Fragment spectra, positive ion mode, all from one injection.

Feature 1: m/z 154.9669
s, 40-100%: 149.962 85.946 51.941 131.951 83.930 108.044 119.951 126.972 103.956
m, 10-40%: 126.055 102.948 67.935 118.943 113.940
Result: Reads as inorganic or metal-containing ion. RT = 8.3 min

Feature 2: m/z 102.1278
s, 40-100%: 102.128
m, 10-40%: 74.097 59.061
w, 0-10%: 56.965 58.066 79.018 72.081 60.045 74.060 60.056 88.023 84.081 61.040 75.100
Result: Ion C6H16N+, likely [M+H]+ of C6H15N; structure open. RT = 8.3 min

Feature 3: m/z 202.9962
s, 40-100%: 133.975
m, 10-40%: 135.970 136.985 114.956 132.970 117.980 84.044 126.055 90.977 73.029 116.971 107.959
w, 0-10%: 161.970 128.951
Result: Reads as inorganic or metal-containing ion. RT = 8.3 min

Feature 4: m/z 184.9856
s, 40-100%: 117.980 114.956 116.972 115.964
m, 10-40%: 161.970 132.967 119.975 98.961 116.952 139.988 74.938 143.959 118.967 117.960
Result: Reads as inorganic or metal-containing ion. RT = 8.3 min

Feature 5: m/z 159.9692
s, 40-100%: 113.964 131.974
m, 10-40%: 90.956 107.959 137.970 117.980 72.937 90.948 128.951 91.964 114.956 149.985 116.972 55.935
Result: Reads as inorganic or metal-containing ion. RT = 8.3 min

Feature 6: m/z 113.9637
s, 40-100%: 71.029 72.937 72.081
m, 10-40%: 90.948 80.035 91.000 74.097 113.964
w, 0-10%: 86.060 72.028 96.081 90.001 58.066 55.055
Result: Not annotated. RT = 8.3 min

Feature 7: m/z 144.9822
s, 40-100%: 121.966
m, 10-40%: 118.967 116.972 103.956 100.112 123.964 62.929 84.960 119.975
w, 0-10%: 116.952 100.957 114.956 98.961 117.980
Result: Reads as inorganic or metal-containing ion. RT = 8.3 min

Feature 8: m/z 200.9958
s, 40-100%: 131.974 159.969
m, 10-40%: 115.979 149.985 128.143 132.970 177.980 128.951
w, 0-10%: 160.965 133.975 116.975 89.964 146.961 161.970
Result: Reads as inorganic or metal-containing ion. RT = 8.3 min

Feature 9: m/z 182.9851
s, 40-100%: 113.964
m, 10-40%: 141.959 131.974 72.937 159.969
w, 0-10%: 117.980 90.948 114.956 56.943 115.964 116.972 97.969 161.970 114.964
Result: Reads as inorganic or metal-containing ion. RT = 8.3 min

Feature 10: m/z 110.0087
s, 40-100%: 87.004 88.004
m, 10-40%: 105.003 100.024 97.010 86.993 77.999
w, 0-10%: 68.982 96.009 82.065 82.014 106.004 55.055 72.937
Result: Probably not a sample metabolite as such: magnesium adduct ion, MgC3H4NO2+. RT = 8.3 min

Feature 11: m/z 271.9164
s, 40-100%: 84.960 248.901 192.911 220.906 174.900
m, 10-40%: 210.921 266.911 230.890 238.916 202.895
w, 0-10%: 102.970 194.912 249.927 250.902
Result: Reads as inorganic or metal-containing ion. RT = 8.3 min

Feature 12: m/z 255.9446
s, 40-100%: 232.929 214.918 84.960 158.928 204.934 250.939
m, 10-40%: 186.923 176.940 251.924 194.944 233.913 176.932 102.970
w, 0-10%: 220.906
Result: Reads as inorganic or metal-containing ion. RT = 8.3 min

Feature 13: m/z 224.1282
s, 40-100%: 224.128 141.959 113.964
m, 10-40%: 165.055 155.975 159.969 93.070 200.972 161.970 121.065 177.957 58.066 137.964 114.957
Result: Ion formula C12H18NO3+; adduct and structure open. A better scan would help confirm this. Much of the strong signal is not assigned to this ion. RT = 8.4 min

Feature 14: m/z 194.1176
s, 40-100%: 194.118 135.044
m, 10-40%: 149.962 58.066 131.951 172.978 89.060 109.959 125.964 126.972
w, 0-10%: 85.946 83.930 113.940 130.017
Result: Ion formula C11H16NO2+; adduct and structure open. A better scan would help confirm this. RT = 8.4 min

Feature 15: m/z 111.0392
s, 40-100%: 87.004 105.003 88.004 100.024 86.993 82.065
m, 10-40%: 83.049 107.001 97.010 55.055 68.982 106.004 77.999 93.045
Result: Unknown. RT = 8.4 min

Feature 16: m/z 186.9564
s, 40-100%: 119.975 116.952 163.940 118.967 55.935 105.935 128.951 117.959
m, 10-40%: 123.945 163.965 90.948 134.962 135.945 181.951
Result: Reads as inorganic or metal-containing ion. RT = 8.4 min

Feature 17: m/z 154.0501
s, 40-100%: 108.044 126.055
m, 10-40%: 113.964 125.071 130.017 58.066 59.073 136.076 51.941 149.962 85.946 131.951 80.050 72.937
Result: Neutral losses: CO to 126.055, CH2O2 to 108.044, C2H2O3 to 80.050. Formula candidates: C7H8NO3+ (38% of fragment height). If right, neutral C7H7NO3, [M+H]+. If C7H8NO3+: main product ions: 126.055 C6H8NO2+, 108.044 C6H6NO+, 80.050 C5H6N+. RT = 8.4 min

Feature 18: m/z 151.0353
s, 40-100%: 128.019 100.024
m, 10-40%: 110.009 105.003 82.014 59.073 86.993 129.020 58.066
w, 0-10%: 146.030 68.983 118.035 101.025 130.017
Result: Probably not a sample metabolite as such: magnesium adduct ion, MgC5H7N2O2+. A better scan would help confirm this. RT = 8.5 min

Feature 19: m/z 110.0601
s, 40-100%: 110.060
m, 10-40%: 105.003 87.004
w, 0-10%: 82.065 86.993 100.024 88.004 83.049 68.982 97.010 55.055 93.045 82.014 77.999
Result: Ion formula C6H8NO+; adduct and structure open. Possibly formed in the source. RT = 8.5 min

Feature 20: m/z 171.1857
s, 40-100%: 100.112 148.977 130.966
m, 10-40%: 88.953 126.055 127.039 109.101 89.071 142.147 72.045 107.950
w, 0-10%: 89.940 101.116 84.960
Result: Ion formula C10H23N2+; adduct and structure open. A better scan would help confirm this. Much of the strong signal is not assigned to this ion. RT = 8.5 min

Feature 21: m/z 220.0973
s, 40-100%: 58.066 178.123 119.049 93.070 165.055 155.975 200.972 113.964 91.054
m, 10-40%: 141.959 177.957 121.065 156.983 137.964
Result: Tentative composition C12H14NO3+. The call may need more than this one scan. RT = 8.5 min.
Peak assignments: 58.066 = C3H8N+ loss of C9H6O3; 91.054 = C7H7+ loss of C5H7NO3; 93.070 = C7H9+ loss of C5H5NO3; 119.049 = C8H7O+ loss of C4H7NO2; 121.065 = C8H9O+ loss of C4H5NO2; 165.055 = C9H9O3+ loss of C3H5N

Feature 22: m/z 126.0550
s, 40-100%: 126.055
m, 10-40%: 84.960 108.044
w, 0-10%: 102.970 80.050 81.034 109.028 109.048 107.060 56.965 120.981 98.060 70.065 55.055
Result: Ion C6H8NO2+, likely [M+H]+ of C6H7NO2; structure open. RT = 8.5 min

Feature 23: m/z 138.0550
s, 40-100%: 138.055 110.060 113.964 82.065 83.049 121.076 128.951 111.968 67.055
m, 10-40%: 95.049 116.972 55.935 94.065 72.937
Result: Tentative composition C7H8NO2+. RT = 8.5 min

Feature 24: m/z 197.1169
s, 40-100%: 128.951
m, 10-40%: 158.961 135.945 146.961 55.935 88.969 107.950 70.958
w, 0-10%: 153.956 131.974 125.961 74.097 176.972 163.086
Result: Tentative composition C11H17O3+. A better scan would help confirm this. Much of the strong signal is not assigned to this ion. RT = 8.6 min

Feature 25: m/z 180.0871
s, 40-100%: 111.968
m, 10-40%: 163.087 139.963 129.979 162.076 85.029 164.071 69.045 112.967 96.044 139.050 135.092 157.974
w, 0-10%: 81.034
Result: Ion C6H14NO5+, likely [M+H]+ of C6H13NO5; structure open. Much of the strong signal is not assigned to this ion. RT = 8.6 min

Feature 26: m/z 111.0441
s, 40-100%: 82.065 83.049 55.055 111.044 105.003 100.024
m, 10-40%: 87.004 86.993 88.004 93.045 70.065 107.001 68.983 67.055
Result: Neutral losses: CO to 83.049, CO2 to 67.055. Small ions: 83.049 C5H7O+, 67.055 C5H7+, 55.055 C4H7+. RT = 8.6 min

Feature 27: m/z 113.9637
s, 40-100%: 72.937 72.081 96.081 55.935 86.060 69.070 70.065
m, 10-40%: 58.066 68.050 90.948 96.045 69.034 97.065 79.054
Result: Probably not a sample metabolite as such: iron adduct ion, FeC2H4NO+. A better scan would help confirm this. RT = 8.6 min

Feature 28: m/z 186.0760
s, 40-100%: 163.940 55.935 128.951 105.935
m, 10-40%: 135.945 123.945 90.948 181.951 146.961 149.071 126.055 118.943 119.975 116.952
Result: Reads as inorganic or metal-containing ion. A better scan would help confirm this. RT = 8.7 min

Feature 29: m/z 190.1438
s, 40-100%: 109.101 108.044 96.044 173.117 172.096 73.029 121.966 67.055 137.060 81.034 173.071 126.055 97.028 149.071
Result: Ion formula C9H20NO3+; adduct and structure open. RT = 8.7 min

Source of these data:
Source: Homo sapiens
Instrument: Q Exactive
Sample: material: human milk
